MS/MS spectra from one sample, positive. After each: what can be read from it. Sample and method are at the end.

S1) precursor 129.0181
strong, 15-100%: 129.0183 [C5H5O4+ precursor] 87.0078 [C3H3O3+ (C2H2O lost)] 84.0445. weak, 0-15%: 101.0599 97.0076 83.0685 83.0605 83.0493.
Interpretation: Ion formula probably C5H5O4+. Confidence 0.79. tR 331 s.
Ranked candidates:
- 2-methylidene-1,3-dioxane-4,6-dione, C=C1OC(=O)CC(=O)O1 as [M+H]+, p=0.05
- Acetonedicarboxylic acid, O=C(O)CC(=O)CC(=O)O as [M+H-H2O]+, p=0.05
- 3-acetyloxy-3-oxopropanoic acid, CC(=O)OC(=O)CC(=O)O as [M+H-H2O]+, p=0.04
- 1,4-dioxepine-5,7-dione, O=C1CC(=O)OC=CO1 as [M+H]+, p=0.03
- other, p=0.83

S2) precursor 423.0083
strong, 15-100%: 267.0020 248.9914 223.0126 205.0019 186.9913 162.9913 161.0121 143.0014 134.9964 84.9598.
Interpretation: Reads as metal adduct ion. Confidence 0.62. tR 341 s.

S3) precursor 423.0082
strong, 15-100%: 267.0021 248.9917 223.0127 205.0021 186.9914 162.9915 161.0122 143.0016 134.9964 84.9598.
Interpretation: Reads as metal adduct ion. Confidence 0.62. tR 323 s.

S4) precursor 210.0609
strong, 15-100%: 192.1001 186.9672 157.0131 [C6H5O5+ (2 H2O + NH3 lost)] 147.0290 [C5H7O5+ (CH5NO2 lost)] 139.0028 129.0182 [C5H5O4+ (CH7NO3 lost)]. weak, 0-15%: 191.9968 164.0709 151.0394 118.0500.
Interpretation: [M+NH4]+ of C6H8O7; best candidate, uncertain: Citric acid, O=C(O)CC(O)(CC(=O)O)C(=O)O. This scan alone may not settle the call. Confidence 0.55. tR 340 s.
Ranked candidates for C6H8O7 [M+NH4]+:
- Citric acid, O=C(O)CC(O)(CC(=O)O)C(=O)O, p=0.55
- other, p=0.45

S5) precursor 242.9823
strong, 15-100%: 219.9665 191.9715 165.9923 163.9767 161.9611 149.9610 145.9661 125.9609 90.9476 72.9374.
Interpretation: Reads as inorganic or metal-containing ion. Confidence 0.80. tR 347 s.

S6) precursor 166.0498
strong, 15-100%: 166.0499 [C8H8NO3+ precursor]. weak, 0-15%: 151.0263 [C7H5NO3+•] 143.9270 138.0547 [C7H8NO2+ (CO lost)] 123.0439 [C7H7O2+ (HNCO lost)] 122.0600 [C7H8NO+ (CO2 lost)] 120.0808 110.0600 [C6H8NO+ (C2O2 lost)] 108.0443 [C6H6NO+ (C2H2O2 lost)] 95.0491 [C6H7O+ (C2HNO2 lost)].
Interpretation: Ion C8H8NO3+, likely [M+H]+ of C8H7NO3; structure open. Confidence 0.88. tR 366 s.
Ranked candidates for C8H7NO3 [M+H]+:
- Coixol, COc1ccc2nc(O)oc2c1, p=0.46
- 5-methoxy-3H-1,3-benzoxazol-2-one, COc1ccc2oc(=O)[nH]c2c1, p=0.11
- other, p=0.43

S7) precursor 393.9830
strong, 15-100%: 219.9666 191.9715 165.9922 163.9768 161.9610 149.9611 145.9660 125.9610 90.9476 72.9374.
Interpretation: Reads as inorganic or metal-containing ion. Confidence 0.80. tR 342 s.

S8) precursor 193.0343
strong, 15-100%: 176.1071 157.0133 [C6H5O5+ (2 H2O lost)] 139.0026 129.0182 [C5H5O4+ (CH2O2 + H2O lost)] 111.0077 [C5H3O3+ (CH6O4 lost)] 105.0335. weak, 0-15%: 115.0026 [C4H3O4+ (C2H6O3 lost)] 87.0077 [C3H3O3+ (C3H6O4 lost)] 72.0810.
Interpretation: Likely Citric acid, O=C(O)CC(O)(CC(=O)O)C(=O)O (C6H8O7, [M+H]+). Class: Carboxylic acids and derivatives. Confidence 0.87. tR 333 s.
Ranked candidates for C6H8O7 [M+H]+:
- Citric acid, O=C(O)CC(O)(CC(=O)O)C(=O)O, p=0.87
- other, p=0.13

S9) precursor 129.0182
strong, 15-100%: 129.0182 [C5H5O4+ precursor] 87.0077 [C3H3O3+ (C2H2O lost)] 84.0446. weak, 0-15%: 112.1120 111.0441 105.0184 83.0687 83.0495.
Interpretation: Ion formula probably C5H5O4+. Confidence 0.79. tR 322 s.
Ranked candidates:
- 2-methylidene-1,3-dioxane-4,6-dione, C=C1OC(=O)CC(=O)O1 as [M+H]+, p=0.05
- Acetonedicarboxylic acid, O=C(O)CC(=O)CC(=O)O as [M+H-H2O]+, p=0.05
- 3-acetyloxy-3-oxopropanoic acid, CC(=O)OC(=O)CC(=O)O as [M+H-H2O]+, p=0.04
- 1,4-dioxepine-5,7-dione, O=C1CC(=O)OC=CO1 as [M+H]+, p=0.03
- other, p=0.83

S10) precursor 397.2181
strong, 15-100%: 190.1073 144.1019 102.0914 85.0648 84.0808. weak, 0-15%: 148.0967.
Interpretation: Small ions: 148.0967 C6H14NO3+, 144.1019 C7H14NO2+, 102.0914 C5H12NO+, 85.0648 C5H9O+, 84.0808 C5H10N+. Possible markers: 84.0808 (lysine or pipecolate immonium). Ranked ion formulas (unconfirmed): C16H33N2O9+ (score 0.42, explains 96%). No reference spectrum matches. tR 363 s.

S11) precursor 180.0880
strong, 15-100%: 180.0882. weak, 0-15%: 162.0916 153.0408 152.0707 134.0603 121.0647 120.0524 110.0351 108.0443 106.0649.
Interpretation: Ion C7H10N5O+, likely [M+H]+ of C7H9N5O; structure open. tR 355 s.

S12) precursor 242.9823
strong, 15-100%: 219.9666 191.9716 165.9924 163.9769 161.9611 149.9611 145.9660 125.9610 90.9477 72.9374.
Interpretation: Reads as inorganic or metal-containing ion. Confidence 0.80. tR 328 s.

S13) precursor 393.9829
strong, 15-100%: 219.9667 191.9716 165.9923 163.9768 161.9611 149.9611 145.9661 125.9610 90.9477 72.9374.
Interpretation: Reads as inorganic or metal-containing ion. Confidence 0.80. tR 323 s.

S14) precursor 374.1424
strong, 15-100%: 374.1427 [C14H25NNaO9+ precursor] 212.0896 [C8H15NNaO4+ (C6H10O5 lost)] 166.0840 [C7H13NNaO2+].
Interpretation: Ion formula probably C14H25NNaO9+. Confidence 0.79. tR 355 s.

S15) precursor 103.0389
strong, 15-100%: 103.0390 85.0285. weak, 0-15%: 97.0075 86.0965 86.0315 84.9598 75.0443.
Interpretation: Losses from the precursor: H2O to 85.0285, CO to 75.0443. Small ions: 85.0285 C4H5O2+, 75.0443 C3H7O2+. Formula: undetermined. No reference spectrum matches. tR 331 s.

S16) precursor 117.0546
strong, 15-100%: 117.0548 [C5H9O3+ precursor] 115.0541 99.0440 [C5H7O2+ (H2O lost)] 98.9842 94.0358 81.0336 [C5H5O+ (2 H2O lost)] 73.0286 [C3H5O2+ (C2H4O lost)] 71.0494 [C4H7O+ (CH2O2 lost)] 71.0131 [C3H3O2+ (C2H6O lost)]. weak, 0-15%: 93.0364.
Interpretation: Ion C5H9O3+, likely [M+H]+ of C5H8O3; structure open. Confidence 0.73. tR 359 s.

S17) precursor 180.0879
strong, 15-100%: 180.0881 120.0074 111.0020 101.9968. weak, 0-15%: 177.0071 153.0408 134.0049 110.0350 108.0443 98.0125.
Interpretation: Ion formula probably C7H10N5O+. tR 328 s.

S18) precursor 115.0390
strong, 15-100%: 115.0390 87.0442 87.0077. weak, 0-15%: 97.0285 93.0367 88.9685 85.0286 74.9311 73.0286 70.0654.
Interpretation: Losses from the precursor: H2O to 97.0285, CO to 87.0442, C2H4 to 87.0077. Small ions: 97.0285 C5H5O2+, 87.0442 C4H7O2+, 87.0077 C3H3O3+, 85.0286 C4H5O2+, 73.0286 C3H5O2+. Formula: undetermined. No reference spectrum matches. tR 359 s.

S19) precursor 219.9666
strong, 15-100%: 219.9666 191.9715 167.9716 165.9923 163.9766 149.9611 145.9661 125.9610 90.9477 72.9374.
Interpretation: Reads as inorganic or metal-containing ion. Confidence 0.80. tR 344 s.

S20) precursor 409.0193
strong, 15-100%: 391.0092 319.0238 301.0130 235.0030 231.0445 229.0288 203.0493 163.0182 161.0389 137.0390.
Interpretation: Reads as metal adduct ion. Confidence 0.76. tR 333 s.

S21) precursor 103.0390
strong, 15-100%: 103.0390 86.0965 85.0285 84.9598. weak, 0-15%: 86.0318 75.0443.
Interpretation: Losses from the precursor: H2O to 85.0285, CO to 75.0443. Small ions: 85.0285 C4H5O2+, 75.0443 C3H7O2+. Formula: undetermined. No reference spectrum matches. tR 358 s.

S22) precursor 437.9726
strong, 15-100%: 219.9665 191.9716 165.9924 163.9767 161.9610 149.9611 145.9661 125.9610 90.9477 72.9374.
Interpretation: Reads as inorganic or metal-containing ion. Confidence 0.80. tR 341 s.

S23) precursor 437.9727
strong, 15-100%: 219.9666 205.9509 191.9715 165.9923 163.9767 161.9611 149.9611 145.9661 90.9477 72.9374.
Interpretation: Reads as inorganic or metal-containing ion. Confidence 0.80. tR 332 s.

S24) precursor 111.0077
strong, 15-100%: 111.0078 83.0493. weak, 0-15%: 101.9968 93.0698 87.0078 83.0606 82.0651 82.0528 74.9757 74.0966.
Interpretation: Composition C5H3O3+; not identified further. Possibly formed in the source. tR 322 s.

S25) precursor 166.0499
strong, 15-100%: 166.0499 [C8H8NO3+ precursor] 120.0807. weak, 0-15%: 151.0264 [C7H5NO3+•] 142.9668 138.0548 [C7H8NO2+ (CO lost)] 123.0439 [C7H7O2+ (HNCO lost)] 122.0602 [C7H8NO+ (CO2 lost)] 110.0601 [C6H8NO+ (C2O2 lost)] 108.0442 [C6H6NO+ (C2H2O2 lost)] 95.0491 [C6H7O+ (C2HNO2 lost)].
Interpretation: Ion C8H8NO3+, likely [M+H]+ of C8H7NO3; structure open. Confidence 0.87. tR 347 s.
Ranked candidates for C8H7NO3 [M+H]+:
- Coixol, COc1ccc2nc(O)oc2c1, p=0.45
- 5-methoxy-3H-1,3-benzoxazol-2-one, COc1ccc2oc(=O)[nH]c2c1, p=0.11
- other, p=0.44

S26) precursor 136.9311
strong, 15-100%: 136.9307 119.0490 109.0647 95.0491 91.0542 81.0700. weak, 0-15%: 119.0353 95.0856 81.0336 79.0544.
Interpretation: Formula: undetermined. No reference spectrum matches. tR 318 s.

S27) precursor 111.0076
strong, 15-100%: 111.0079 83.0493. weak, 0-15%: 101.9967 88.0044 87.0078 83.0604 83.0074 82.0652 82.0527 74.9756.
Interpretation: Composition C5H3O3+; not identified further. Possibly formed in the source. tR 333 s.

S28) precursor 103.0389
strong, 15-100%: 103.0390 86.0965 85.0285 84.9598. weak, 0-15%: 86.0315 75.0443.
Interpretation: Losses from the precursor: H2O to 85.0285, CO to 75.0443. Small ions: 85.0285 C4H5O2+, 75.0443 C3H7O2+. Formula: undetermined. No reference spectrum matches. tR 350 s.

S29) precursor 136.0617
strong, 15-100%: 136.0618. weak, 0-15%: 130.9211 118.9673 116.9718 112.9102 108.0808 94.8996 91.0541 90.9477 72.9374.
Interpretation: Composition C5H6N5+; not identified further. tR 364 s.

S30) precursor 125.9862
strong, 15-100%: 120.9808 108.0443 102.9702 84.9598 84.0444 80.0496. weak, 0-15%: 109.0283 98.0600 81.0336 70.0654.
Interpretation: Probably not a sample metabolite as such: calcium adduct ion, CaC3H4NO2+. Confidence 0.65. tR 363 s.

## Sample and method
Organism or sample type: Solanum lycopersicum
Acquired on: Q Exactive
Study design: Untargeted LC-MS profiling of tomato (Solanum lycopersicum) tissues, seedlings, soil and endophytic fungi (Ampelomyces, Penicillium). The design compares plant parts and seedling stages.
Extract: methanol-water (1:1)
Method: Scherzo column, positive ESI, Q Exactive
Material: Seedling
Time: 24h
Project: Tomato Endophyte Positive Mode
